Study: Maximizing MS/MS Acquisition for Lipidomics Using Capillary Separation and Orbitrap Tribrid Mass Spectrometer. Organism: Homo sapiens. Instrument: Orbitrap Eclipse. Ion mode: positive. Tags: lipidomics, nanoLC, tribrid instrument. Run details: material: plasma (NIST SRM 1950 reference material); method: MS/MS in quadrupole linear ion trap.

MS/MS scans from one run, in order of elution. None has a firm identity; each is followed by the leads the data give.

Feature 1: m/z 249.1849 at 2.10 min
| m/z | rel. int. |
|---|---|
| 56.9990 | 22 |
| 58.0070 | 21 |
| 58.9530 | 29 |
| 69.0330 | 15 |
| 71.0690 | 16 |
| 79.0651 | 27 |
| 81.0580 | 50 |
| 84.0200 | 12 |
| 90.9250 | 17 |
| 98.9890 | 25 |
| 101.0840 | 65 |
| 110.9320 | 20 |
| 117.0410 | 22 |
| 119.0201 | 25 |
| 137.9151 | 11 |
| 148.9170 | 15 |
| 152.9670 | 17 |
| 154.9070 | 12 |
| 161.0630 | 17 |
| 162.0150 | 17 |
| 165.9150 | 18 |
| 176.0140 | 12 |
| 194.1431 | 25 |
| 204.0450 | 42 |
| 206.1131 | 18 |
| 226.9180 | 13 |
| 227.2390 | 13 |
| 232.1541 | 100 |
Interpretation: No confident formula. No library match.

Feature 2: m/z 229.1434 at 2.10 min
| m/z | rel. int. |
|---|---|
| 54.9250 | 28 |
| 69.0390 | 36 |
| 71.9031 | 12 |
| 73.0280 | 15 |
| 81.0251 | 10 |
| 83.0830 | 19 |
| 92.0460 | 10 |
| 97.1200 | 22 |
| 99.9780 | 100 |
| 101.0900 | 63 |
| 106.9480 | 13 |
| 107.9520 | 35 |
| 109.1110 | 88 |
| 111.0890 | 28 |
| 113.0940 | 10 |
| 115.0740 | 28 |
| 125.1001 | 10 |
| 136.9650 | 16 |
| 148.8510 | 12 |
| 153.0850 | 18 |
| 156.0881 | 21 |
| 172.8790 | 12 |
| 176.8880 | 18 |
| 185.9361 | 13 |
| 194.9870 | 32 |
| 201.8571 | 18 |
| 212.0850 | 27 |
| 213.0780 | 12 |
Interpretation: Tentative composition C12H21O4+. Much of the strong signal is not assigned to this ion.

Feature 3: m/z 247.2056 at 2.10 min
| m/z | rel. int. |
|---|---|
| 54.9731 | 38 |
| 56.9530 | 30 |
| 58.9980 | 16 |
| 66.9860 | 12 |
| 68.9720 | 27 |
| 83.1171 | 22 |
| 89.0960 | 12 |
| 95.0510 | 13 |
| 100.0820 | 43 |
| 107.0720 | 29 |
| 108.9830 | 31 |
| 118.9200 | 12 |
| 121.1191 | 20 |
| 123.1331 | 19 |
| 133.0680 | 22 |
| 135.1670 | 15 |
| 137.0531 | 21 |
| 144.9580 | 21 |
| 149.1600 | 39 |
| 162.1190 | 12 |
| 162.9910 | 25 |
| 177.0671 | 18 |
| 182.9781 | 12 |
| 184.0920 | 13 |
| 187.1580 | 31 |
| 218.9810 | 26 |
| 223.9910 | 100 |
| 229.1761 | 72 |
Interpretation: No confident formula. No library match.

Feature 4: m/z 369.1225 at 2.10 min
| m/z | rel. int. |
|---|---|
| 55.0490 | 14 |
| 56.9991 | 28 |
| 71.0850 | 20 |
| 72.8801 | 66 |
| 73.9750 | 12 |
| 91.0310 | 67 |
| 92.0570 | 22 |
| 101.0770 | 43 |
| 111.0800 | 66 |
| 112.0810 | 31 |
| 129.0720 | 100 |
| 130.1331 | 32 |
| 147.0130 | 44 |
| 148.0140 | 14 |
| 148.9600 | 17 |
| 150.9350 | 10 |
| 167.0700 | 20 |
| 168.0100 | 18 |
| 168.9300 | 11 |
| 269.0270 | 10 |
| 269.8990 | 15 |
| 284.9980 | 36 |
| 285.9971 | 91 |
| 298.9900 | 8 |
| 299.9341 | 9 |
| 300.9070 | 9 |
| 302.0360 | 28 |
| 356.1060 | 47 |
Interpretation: No confident formula. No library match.

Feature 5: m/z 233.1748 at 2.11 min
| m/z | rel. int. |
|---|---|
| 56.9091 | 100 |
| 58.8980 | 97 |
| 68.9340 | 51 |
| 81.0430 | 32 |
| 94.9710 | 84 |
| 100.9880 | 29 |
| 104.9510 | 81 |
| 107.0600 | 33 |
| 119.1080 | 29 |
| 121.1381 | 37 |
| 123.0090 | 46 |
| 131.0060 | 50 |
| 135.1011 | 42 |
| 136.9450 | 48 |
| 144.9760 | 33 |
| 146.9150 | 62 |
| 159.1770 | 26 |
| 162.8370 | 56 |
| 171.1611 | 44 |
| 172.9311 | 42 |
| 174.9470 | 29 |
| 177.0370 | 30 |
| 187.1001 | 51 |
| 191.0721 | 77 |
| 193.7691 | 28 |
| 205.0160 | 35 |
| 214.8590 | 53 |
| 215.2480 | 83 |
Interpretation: No confident formula. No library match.

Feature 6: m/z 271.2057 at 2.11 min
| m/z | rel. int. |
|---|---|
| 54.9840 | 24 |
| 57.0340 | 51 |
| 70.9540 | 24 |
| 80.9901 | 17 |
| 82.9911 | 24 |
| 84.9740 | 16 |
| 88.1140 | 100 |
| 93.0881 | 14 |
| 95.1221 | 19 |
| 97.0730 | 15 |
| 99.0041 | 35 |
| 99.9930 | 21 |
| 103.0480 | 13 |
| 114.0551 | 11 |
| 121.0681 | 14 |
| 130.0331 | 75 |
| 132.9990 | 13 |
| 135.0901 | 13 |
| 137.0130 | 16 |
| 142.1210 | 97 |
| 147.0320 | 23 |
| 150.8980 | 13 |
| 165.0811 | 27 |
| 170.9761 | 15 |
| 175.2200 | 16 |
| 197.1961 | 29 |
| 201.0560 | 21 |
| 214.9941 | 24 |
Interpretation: No confident formula. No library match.

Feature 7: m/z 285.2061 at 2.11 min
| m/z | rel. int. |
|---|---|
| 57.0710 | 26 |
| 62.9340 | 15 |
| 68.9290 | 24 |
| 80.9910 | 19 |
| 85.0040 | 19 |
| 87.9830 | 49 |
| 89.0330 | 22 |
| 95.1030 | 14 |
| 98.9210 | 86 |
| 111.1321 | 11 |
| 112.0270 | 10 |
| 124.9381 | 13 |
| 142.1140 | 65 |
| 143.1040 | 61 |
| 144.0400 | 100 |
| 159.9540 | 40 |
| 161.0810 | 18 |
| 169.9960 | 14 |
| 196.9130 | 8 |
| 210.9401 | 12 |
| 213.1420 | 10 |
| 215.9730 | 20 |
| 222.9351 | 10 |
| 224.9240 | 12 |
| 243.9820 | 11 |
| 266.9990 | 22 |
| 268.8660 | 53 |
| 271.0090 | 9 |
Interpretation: Tentative composition C16H29O4+. Much of the strong signal is not assigned to this ion.

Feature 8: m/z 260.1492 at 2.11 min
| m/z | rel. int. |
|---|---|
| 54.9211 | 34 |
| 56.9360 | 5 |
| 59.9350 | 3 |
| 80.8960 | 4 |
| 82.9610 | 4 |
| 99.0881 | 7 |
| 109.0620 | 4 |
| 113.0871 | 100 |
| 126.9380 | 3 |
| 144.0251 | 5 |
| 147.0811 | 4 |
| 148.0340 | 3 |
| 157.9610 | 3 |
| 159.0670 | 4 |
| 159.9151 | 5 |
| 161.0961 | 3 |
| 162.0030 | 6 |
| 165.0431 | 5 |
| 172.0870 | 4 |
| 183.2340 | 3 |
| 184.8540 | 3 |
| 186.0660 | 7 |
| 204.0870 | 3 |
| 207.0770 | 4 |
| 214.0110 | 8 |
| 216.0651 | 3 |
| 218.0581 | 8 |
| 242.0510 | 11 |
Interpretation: Tentative composition C12H22NO5+. Much of the strong signal is not assigned to this ion.

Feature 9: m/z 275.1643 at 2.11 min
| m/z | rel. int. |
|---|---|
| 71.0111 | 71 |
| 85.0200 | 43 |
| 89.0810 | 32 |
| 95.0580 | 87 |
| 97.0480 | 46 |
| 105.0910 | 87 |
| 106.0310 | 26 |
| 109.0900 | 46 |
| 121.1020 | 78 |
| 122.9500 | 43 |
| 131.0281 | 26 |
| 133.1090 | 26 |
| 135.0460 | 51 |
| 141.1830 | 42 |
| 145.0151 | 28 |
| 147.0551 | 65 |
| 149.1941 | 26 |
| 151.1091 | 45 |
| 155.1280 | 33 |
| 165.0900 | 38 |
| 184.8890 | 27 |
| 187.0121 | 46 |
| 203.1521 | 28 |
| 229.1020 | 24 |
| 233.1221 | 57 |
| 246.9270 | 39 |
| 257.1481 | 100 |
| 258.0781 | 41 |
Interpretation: No confident formula. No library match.

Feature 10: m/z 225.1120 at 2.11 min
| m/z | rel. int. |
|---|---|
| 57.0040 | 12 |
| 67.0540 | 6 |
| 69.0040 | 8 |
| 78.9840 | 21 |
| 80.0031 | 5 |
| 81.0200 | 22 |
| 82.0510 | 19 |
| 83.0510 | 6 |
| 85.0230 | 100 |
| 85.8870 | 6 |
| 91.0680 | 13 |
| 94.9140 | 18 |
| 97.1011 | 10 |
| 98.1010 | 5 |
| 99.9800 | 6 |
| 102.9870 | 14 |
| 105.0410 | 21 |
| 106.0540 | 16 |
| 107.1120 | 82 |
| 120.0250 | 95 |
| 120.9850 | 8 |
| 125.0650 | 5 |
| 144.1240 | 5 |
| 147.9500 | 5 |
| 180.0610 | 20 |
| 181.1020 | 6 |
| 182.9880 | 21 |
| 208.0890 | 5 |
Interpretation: The ion is C12H17O4+. This scan alone may not settle the call. Much of the strong signal is not assigned to this ion.

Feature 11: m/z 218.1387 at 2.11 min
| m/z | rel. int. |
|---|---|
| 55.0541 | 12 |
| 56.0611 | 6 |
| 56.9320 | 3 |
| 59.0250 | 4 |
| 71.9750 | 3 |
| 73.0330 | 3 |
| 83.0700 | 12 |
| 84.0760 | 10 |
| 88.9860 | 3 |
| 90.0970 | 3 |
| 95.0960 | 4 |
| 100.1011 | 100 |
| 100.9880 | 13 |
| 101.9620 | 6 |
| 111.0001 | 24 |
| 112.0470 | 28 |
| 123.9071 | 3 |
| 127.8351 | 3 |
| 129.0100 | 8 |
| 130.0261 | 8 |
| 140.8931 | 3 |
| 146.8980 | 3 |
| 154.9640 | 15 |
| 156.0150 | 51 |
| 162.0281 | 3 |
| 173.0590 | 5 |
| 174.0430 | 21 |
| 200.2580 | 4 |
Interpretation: Tentative composition C10H20NO4+. Much of the strong signal is not assigned to this ion.

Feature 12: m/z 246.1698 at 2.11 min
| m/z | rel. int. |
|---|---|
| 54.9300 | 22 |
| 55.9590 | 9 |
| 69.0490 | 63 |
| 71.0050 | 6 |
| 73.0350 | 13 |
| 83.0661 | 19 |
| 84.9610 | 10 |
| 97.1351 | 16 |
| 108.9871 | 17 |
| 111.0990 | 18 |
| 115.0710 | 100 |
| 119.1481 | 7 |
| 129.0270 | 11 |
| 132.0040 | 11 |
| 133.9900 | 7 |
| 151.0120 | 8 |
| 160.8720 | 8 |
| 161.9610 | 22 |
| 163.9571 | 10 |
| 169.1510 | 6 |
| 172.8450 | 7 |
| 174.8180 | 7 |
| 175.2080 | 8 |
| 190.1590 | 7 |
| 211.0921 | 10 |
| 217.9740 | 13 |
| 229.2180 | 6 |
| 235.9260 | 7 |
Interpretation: Tentative composition C12H24NO4+. Much of the strong signal is not assigned to this ion.

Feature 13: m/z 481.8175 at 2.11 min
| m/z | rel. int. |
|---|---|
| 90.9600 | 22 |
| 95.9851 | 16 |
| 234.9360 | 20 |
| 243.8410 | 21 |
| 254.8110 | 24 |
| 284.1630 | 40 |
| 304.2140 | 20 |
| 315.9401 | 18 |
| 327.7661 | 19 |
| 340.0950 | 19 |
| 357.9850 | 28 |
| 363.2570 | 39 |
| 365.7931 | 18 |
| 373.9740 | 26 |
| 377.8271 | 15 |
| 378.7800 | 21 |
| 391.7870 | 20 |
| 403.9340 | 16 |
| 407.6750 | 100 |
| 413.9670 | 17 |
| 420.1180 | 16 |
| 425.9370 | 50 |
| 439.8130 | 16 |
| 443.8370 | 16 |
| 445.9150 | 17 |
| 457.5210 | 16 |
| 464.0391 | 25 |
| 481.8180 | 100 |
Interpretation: Reads as inorganic or metal-containing ion.

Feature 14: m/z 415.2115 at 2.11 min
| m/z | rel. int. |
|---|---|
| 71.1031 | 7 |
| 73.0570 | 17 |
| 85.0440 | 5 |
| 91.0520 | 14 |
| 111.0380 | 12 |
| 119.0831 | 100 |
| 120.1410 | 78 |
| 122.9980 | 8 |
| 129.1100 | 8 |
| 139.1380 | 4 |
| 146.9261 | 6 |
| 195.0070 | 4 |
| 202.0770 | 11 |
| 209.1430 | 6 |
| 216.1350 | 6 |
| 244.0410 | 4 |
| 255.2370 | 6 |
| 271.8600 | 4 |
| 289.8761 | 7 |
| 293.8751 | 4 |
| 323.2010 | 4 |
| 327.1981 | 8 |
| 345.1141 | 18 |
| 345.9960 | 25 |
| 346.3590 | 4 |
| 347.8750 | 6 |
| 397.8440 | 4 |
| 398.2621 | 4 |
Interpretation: Tentative composition C24H31O6+. This scan alone may not settle the call. Much of the strong signal is not assigned to this ion.

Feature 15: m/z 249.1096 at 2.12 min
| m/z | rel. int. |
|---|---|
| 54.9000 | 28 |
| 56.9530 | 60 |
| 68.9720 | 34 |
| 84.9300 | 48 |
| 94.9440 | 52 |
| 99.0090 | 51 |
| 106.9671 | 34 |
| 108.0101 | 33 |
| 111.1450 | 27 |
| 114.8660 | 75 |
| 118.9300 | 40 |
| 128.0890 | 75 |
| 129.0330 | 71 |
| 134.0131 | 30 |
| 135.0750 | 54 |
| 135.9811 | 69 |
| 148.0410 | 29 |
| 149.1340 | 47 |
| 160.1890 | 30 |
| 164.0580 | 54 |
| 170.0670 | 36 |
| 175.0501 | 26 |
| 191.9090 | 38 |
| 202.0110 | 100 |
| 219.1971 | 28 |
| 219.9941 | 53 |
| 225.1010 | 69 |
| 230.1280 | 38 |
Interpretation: The ion is C12H18NaO4+. Another ion of the same compound would help confirm this. Much of the strong signal is not assigned to this ion.
